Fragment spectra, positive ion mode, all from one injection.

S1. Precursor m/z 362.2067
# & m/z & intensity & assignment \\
1 & 362.2079 & 100 & C19H28N3O4+ precursor \\
2 & 360.1897 & 22 &  \\
3 & 349.0795 & 1 &  \\
4 & 345.1827 & 3 &  \\
5 & 344.2027 & 2 &  \\
6 & 337.2133 & 1 &  \\
7 & 298.1184 & 2 &  \\
8 & 279.1570 & 1 &  \\
9 & 279.0313 & 2 &  \\
10 & 265.1469 & 2 &  \\
11 & 264.1385 & 5 &  \\
12 & 263.1375 & 45 & C14H19N2O3+ (C5H9NO lost) \\
13 & 248.1446 & 6 &  \\
14 & 247.1431 & 56 & C14H19N2O2+ \\
15 & 246.1400 & 2 &  \\
16 & 246.0789 & 4 &  \\
17 & 245.1275 & 4 & C14H17N2O2+ \\
18 & 231.1196 & 3 &  \\
19 & 230.1167 & 6 & C14H16NO2+ \\
20 & 229.1218 & 2 &  \\
21 & 219.1462 & 4 &  \\
22 & 215.1355 & 2 &  \\
23 & 213.1242 & 3 &  \\
24 & 204.0998 & 2 &  \\
25 & 202.1214 & 7 & C13H16NO+ \\
26 & 201.1362 & 3 & C13H17N2+ \\
27 & 188.1049 & 1 &  \\
28 & 185.0772 & 2 &  \\
29 & 169.1100 & 1 &  \\
30 & 131.0502 & 2 &  \\
31 & 130.0879 & 2 &  \\
32 & 121.0833 & 3 &  \\
33 & 120.0802 & 44 & C8H10N+ \\
34 & 116.0697 & 24 & C5H10NO2+ \\
35 & 104.0530 & 3 &  \\
36 & 100.0751 & 5 & C5H10NO+ \\
Assignment: Tentatively Val-Phe-Pro, CC(C)C(N)C(=O)NC(Cc1ccccc1)C(=O)N1CCCC1C(=O)O or a related isomer (C19H27N3O4, [M+H]+). Likely class: Carboxylic acids and derivatives. (p = 0.51). RT 164 s.

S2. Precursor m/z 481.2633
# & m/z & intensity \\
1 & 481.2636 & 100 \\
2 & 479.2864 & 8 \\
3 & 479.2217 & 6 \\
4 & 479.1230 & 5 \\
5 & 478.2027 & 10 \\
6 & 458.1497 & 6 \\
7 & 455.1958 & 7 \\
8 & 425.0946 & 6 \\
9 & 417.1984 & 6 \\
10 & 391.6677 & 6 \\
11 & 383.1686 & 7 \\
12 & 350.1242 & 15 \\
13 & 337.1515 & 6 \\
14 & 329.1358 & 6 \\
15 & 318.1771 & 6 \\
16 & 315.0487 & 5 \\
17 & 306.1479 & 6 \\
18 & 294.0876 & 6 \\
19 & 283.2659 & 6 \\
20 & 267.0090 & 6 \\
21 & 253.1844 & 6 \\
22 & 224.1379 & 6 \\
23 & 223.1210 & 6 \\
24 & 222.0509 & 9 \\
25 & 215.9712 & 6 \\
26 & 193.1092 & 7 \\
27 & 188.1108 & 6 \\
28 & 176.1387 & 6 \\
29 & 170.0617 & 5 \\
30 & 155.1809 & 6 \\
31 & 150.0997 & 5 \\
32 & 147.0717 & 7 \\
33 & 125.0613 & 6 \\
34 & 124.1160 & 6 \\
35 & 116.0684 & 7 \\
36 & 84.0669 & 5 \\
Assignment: Ion formula probably C20H42NaO11+. This ion alone may not settle the call. RT 165 s.

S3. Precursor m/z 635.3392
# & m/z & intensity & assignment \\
1 & 635.3455 & 49 &  \\
2 & 633.3238 & 6 &  \\
3 & 633.1804 & 3 &  \\
4 & 632.3512 & 3 &  \\
5 & 619.3627 & 3 &  \\
6 & 617.3131 & 6 &  \\
7 & 585.6401 & 3 &  \\
8 & 562.0211 & 3 &  \\
9 & 534.7503 & 4 &  \\
10 & 505.5821 & 3 &  \\
11 & 438.1858 & 3 &  \\
12 & 427.2572 & 11 & C25H35N2O4+ \\
13 & 421.2332 & 4 &  \\
14 & 419.2280 & 7 &  \\
15 & 373.1116 & 5 & C17H17N4O6+ \\
16 & 345.1453 & 3 &  \\
17 & 335.1971 & 5 &  \\
18 & 327.0656 & 3 &  \\
19 & 324.1885 & 4 &  \\
20 & 324.0993 & 3 &  \\
21 & 316.1766 & 6 &  \\
22 & 315.1686 & 16 & C18H23N2O3+ \\
23 & 315.1328 & 7 &  \\
24 & 314.1702 & 100 & C14H24N3O5+ \\
25 & 314.1268 & 4 &  \\
26 & 296.1471 & 5 &  \\
27 & 279.0901 & 3 &  \\
28 & 272.1464 & 4 &  \\
29 & 264.0613 & 3 &  \\
30 & 261.1232 & 3 &  \\
31 & 228.1369 & 3 &  \\
32 & 221.0361 & 3 &  \\
33 & 217.1177 & 33 &  \\
34 & 211.1046 & 8 &  \\
35 & 207.0686 & 5 &  \\
36 & 140.0181 & 3 &  \\
Assignment: Ion formula probably C30H47N6O9+. This scan alone may not settle the call. (p = 0.73). RT 166 s.

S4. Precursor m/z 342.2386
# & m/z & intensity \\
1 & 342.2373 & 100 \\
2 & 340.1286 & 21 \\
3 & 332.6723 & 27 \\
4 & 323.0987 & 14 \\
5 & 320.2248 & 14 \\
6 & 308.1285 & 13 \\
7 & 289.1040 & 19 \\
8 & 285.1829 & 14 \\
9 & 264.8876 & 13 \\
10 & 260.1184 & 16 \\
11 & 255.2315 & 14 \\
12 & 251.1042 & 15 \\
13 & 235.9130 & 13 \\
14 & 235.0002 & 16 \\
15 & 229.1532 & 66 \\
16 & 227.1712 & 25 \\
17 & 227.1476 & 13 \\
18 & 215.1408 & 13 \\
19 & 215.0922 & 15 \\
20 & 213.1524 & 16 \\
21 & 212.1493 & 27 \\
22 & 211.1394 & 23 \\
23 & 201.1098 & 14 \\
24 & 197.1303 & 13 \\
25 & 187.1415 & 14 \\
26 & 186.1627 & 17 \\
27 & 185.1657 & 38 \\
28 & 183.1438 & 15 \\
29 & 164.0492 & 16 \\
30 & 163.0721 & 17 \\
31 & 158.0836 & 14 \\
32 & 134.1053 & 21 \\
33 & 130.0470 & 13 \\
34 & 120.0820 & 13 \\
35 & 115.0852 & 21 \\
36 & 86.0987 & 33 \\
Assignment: Ion formula C17H32N3O4+; adduct and structure open. This scan alone may not settle the call. RT 167 s.

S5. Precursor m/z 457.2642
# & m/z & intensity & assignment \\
1 & 457.2605 & 34 & C21H37N4O7+ precursor \\
2 & 455.2690 & 11 &  \\
3 & 455.2132 & 7 &  \\
4 & 455.1430 & 9 &  \\
5 & 452.5071 & 8 &  \\
6 & 441.2557 & 6 &  \\
7 & 441.2146 & 7 &  \\
8 & 413.1734 & 7 &  \\
9 & 411.1452 & 13 &  \\
10 & 401.1756 & 8 &  \\
11 & 395.4494 & 6 &  \\
12 & 381.8609 & 7 &  \\
13 & 363.1398 & 7 &  \\
14 & 357.2245 & 8 &  \\
15 & 354.0967 & 8 &  \\
16 & 342.2024 & 100 &  \\
17 & 341.9371 & 6 &  \\
18 & 334.9914 & 6 &  \\
19 & 324.1871 & 15 &  \\
20 & 311.0659 & 6 &  \\
21 & 303.1278 & 7 & C11H19N4O6+ \\
22 & 293.1046 & 6 &  \\
23 & 243.1357 & 32 &  \\
24 & 229.1477 & 10 &  \\
25 & 217.1167 & 17 & C9H17N2O4+ \\
26 & 215.1377 & 65 & C10H19N2O3+ \\
27 & 213.1243 & 17 & C13H15N3+• \\
28 & 185.1661 & 6 &  \\
29 & 185.1359 & 7 &  \\
30 & 184.0740 & 10 & C12H10NO+ \\
31 & 170.0901 & 8 &  \\
32 & 155.0775 & 7 &  \\
33 & 116.0690 & 26 &  \\
34 & 115.0542 & 6 & C9H7+ \\
35 & 86.0941 & 13 &  \\
36 & 84.0434 & 6 & C4H6NO+ \\
Assignment: Ion formula probably C21H37N4O7+. (p = 0.61). RT 167 s.

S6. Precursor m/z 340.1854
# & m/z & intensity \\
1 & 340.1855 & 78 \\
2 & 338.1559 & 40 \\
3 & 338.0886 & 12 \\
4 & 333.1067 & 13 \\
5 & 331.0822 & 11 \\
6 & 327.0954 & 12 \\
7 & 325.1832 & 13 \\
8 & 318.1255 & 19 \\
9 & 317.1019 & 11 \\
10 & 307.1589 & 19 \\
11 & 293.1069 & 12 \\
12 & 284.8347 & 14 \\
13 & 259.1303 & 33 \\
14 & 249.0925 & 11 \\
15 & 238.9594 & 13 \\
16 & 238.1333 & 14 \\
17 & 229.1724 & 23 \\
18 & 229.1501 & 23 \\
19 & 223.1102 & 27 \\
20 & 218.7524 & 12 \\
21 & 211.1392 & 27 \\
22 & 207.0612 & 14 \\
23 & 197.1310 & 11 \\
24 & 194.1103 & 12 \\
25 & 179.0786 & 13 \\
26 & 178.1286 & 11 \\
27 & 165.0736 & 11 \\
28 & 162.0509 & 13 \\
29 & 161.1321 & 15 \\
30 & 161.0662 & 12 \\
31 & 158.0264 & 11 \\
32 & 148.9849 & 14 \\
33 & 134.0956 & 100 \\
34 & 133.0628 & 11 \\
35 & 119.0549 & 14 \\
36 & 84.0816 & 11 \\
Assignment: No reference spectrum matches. No formula scored well. Fragments with one fitting formula: 161.1321 C12H17+, 134.0956 C9H12N+, 84.0816 C5H10N+. RT 168 s.

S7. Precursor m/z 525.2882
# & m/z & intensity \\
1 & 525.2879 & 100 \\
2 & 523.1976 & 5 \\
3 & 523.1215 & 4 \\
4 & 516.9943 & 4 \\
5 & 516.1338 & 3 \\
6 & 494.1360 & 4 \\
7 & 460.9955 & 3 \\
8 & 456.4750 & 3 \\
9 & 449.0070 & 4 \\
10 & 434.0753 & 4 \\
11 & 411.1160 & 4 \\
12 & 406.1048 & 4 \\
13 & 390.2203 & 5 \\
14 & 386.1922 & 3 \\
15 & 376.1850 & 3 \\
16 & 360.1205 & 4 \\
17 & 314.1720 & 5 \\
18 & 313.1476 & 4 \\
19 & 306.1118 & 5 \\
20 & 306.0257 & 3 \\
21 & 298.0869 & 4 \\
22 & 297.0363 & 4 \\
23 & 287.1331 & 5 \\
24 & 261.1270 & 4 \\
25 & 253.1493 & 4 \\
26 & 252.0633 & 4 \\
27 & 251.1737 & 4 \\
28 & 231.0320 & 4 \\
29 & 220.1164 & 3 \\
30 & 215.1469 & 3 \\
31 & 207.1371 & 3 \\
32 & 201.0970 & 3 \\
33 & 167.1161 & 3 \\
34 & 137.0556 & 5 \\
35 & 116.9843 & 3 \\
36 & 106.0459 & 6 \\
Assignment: Ion formula probably C22H46NaO12+. This ion alone may not settle the call. RT 172 s.

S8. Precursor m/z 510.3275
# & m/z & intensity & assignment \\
1 & 510.3287 & 31 & C25H44N5O6+ precursor \\
2 & 507.2228 & 6 &  \\
3 & 486.2002 & 3 &  \\
4 & 485.2126 & 4 &  \\
5 & 481.1876 & 4 &  \\
6 & 477.2606 & 3 &  \\
7 & 476.2533 & 4 &  \\
8 & 440.1331 & 3 &  \\
9 & 435.0320 & 3 &  \\
10 & 416.1522 & 3 &  \\
11 & 406.8093 & 3 &  \\
12 & 395.2575 & 3 &  \\
13 & 390.0643 & 5 &  \\
14 & 369.1874 & 6 &  \\
15 & 368.1908 & 3 &  \\
16 & 361.1329 & 3 &  \\
17 & 356.1718 & 3 &  \\
18 & 325.1433 & 4 &  \\
19 & 313.1860 & 3 &  \\
20 & 312.1898 & 12 & C15H26N3O4+ \\
21 & 298.2058 & 3 &  \\
22 & 269.0999 & 3 &  \\
23 & 268.1312 & 4 &  \\
24 & 243.1793 & 3 &  \\
25 & 233.8345 & 3 &  \\
26 & 223.0957 & 3 &  \\
27 & 221.0880 & 3 &  \\
28 & 216.0465 & 3 &  \\
29 & 215.1351 & 3 &  \\
30 & 213.1228 & 100 & C10H17N2O3+ \\
31 & 204.1407 & 4 &  \\
32 & 199.1395 & 11 &  \\
33 & 172.0580 & 3 &  \\
34 & 171.1510 & 5 &  \\
35 & 116.0715 & 4 &  \\
36 & 86.0983 & 4 &  \\
Assignment: Ion formula probably C25H44N5O6+. (p = 0.70). RT 172 s.
Possible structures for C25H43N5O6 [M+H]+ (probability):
  CC(C)CC(N)C(=O)NC(C)C(=O)NC(CC(C)C)C(=O)N1CCCC1C(=O)N1CCCC1C(=O)O (0.17)
  CC(C)C(N)C(=O)NC(C(=O)NC(C(=O)N1CCCC1C(=O)N1CCCC1C(=O)O)C(C)C)C(C)C (0.09)
  CCC(C)C(NC(=O)C(C)N)C(=O)NC(CC(C)C)C(=O)N1CCCC1C(=O)N1CCCC1C(=O)O (0.08)
  CC(C)CC(N)C(=O)NC(CC(C)C)C(=O)NC(C)C(=O)N1CCCC1C(=O)N1CCCC1C(=O)O (in silico) (0.05)
  not listed (0.61)

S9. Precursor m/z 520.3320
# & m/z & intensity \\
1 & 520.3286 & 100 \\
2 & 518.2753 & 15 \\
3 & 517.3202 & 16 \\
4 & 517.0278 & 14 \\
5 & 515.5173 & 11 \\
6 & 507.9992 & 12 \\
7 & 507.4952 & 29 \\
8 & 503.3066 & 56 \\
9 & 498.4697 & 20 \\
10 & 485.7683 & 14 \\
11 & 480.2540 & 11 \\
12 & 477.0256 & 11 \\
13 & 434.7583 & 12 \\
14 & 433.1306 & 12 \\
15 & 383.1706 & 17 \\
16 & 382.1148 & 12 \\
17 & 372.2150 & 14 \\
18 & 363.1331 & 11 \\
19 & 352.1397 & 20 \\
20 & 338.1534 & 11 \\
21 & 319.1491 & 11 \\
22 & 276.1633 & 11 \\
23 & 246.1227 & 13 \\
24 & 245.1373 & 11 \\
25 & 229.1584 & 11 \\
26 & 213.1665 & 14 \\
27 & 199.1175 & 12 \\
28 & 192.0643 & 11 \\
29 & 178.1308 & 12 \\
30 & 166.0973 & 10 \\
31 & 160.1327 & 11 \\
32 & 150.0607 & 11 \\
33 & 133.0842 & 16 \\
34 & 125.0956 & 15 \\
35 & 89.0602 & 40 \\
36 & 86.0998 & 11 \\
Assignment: Ion formula probably C22H50NO12+. RT 172 s.

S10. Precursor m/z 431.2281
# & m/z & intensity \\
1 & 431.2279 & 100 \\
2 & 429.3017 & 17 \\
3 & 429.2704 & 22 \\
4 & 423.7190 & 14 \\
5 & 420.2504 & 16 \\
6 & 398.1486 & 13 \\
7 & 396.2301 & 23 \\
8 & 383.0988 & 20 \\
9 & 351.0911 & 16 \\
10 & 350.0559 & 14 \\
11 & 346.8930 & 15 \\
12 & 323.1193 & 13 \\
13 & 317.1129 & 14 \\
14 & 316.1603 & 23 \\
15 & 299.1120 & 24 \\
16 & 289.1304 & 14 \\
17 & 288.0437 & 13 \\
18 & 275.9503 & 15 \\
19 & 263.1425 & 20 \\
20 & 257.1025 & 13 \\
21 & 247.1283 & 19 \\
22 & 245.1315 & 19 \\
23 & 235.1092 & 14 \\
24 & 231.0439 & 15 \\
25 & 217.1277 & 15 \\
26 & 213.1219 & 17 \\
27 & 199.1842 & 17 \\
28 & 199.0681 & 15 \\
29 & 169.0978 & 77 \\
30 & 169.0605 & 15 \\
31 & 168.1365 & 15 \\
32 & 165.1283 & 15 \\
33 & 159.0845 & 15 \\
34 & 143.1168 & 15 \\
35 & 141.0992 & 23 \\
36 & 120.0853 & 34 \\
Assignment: Ion formula probably C22H31N4O5+. RT 173 s.

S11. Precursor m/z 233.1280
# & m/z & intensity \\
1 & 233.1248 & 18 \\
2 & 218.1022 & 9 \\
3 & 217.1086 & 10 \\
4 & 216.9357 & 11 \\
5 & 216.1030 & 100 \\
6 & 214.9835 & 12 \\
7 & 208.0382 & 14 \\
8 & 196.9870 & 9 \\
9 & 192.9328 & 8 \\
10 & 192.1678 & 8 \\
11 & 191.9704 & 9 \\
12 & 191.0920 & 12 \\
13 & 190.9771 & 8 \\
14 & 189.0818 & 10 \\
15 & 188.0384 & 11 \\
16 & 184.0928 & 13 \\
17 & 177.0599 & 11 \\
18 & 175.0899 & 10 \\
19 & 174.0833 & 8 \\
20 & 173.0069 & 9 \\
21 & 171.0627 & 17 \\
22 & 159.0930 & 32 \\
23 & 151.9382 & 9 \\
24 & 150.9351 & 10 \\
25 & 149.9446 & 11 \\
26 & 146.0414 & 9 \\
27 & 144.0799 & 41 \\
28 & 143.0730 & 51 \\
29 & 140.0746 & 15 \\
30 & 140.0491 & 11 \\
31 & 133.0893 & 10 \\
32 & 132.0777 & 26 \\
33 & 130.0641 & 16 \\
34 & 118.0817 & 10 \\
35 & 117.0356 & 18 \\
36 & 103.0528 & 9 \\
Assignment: Ion formula C13H17N2O2+; adduct and structure open. RT 173 s.

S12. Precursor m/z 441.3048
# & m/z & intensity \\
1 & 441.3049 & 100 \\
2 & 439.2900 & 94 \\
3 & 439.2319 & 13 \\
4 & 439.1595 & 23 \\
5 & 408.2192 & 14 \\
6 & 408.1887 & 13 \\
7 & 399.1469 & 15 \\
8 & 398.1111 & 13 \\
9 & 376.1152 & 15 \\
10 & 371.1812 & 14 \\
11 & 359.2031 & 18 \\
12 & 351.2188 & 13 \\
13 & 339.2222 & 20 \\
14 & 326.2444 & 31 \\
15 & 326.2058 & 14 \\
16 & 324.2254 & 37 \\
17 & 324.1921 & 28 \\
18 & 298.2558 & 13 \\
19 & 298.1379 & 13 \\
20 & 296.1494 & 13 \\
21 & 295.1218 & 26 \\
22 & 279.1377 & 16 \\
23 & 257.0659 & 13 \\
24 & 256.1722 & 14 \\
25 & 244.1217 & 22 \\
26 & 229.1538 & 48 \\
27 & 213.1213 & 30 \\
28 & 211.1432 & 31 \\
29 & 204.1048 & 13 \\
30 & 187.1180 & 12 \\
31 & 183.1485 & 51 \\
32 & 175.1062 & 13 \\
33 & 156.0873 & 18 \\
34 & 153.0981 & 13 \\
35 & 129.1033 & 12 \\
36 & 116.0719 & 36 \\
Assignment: Ion formula probably C22H41N4O5+. This scan alone may not settle the call. RT 173 s.

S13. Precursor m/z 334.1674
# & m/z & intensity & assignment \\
1 & 334.1680 & 100 & C15H28NO5S+ precursor \\
2 & 319.1693 & 5 &  \\
3 & 296.1723 & 13 &  \\
4 & 289.1682 & 21 &  \\
5 & 288.1619 & 36 & C14H26NO3S+ (CH2O2 lost) \\
6 & 286.1869 & 5 &  \\
7 & 271.1545 & 7 & C14H23O5+ (CH5NS lost) \\
8 & 265.1652 & 6 &  \\
9 & 252.1356 & 7 &  \\
10 & 250.1571 & 7 &  \\
11 & 246.1557 & 5 &  \\
12 & 241.1625 & 11 &  \\
13 & 241.1037 & 6 &  \\
14 & 240.1606 & 75 &  \\
15 & 236.1239 & 7 &  \\
16 & 225.9501 & 6 &  \\
17 & 223.1499 & 11 & C14H23S+ \\
18 & 222.1500 & 30 & C10H24NO2S+ \\
19 & 217.0916 & 6 &  \\
20 & 195.0955 & 6 &  \\
21 & 194.1528 & 25 & C12H20NO+ \\
22 & 193.0988 & 5 &  \\
23 & 189.1198 & 14 &  \\
24 & 168.0874 & 8 &  \\
25 & 166.1233 & 5 &  \\
26 & 157.1007 & 5 & C12H13+ \\
27 & 156.0754 & 6 &  \\
28 & 155.0758 & 6 &  \\
29 & 150.0626 & 10 &  \\
30 & 134.0365 & 6 &  \\
31 & 133.0317 & 16 & C5H9O2S+ \\
32 & 122.0257 & 5 & C3H8NO2S+ \\
33 & 120.0816 & 5 &  \\
34 & 114.0564 & 6 &  \\
35 & 86.0969 & 16 & C5H12N+ \\
36 & 81.0712 & 9 &  \\
Assignment: C15H28NO5S+; most likely C15H27NO5S as [M+H]+. No structure assigned. Likely class: Carboxylic acids and derivatives. This scan alone may not settle the call. (p = 0.88). RT 174 s.
Possible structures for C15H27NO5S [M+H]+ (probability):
  CSCCC(NC(=O)CCCCCCCCC(=O)O)C(=O)O (in silico) (0.13)
  not listed (0.87)

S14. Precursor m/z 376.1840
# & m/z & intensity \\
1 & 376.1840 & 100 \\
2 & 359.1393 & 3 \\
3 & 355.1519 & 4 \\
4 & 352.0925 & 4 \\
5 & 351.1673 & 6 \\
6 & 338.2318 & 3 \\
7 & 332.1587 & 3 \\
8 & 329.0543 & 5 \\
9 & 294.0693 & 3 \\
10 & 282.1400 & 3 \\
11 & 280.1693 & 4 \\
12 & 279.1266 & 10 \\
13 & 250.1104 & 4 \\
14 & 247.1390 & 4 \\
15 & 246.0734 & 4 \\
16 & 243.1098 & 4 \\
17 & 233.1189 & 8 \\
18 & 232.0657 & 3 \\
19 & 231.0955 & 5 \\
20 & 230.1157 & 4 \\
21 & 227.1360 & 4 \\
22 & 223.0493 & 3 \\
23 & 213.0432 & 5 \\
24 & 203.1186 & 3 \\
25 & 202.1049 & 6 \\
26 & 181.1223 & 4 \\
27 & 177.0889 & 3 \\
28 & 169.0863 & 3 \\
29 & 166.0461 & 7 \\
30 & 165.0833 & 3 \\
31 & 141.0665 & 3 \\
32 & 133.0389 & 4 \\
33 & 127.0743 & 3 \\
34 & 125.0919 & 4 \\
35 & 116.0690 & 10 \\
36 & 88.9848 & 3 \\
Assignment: Ion formula probably C19H26N3O5+. This scan alone may not settle the call. RT 174 s.

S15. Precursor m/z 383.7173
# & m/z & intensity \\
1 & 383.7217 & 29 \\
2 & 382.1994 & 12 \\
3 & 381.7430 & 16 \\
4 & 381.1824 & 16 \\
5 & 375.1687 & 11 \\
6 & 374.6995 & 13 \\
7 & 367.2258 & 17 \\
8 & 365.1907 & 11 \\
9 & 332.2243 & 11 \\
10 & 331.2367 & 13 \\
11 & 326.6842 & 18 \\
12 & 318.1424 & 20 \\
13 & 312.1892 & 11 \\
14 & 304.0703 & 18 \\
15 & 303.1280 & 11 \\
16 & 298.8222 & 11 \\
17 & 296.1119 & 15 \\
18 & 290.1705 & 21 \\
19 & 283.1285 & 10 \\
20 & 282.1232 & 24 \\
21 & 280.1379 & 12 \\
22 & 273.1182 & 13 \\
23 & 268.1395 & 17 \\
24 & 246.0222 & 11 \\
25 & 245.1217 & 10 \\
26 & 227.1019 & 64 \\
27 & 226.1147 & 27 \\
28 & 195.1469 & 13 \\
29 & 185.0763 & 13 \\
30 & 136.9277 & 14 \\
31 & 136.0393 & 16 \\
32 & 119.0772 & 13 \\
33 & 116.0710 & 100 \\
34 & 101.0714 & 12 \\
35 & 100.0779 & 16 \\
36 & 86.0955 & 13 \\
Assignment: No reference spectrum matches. No formula scored well. Fragments with one fitting formula: 116.0710 C5H10NO2+, 101.0714 C4H9N2O+, 86.0955 C5H12N+. RT 174 s.

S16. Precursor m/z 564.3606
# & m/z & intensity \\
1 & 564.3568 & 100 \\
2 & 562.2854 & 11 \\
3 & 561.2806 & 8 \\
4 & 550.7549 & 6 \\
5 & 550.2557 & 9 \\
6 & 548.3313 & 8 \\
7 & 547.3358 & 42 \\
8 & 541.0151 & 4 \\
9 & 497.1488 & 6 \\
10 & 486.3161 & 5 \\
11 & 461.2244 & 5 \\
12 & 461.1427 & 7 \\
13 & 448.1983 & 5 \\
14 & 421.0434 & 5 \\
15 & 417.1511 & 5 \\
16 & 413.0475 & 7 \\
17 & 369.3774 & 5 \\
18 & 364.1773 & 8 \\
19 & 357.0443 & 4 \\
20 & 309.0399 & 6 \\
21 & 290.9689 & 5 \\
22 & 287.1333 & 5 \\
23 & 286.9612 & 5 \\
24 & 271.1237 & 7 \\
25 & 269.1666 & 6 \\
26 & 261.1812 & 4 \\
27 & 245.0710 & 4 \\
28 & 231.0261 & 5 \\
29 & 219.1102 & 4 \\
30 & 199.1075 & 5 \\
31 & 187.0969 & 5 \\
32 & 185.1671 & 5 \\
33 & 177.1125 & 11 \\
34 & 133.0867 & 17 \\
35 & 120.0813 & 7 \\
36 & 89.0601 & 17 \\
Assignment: Ion formula probably C24H54NO13+. RT 178 s.

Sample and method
Organism or sample type: Mus musculus
Mass spectrometer: maXis
Time: 11 months
Strain: C57Bl/6
Extract: ethanol-water (9:1)
Genotype: wild type
Antibiotics: none
Health: NASH, obesity, HCC
Treatment: high-fat diet
Method: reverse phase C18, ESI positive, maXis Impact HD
Material: feces
Study: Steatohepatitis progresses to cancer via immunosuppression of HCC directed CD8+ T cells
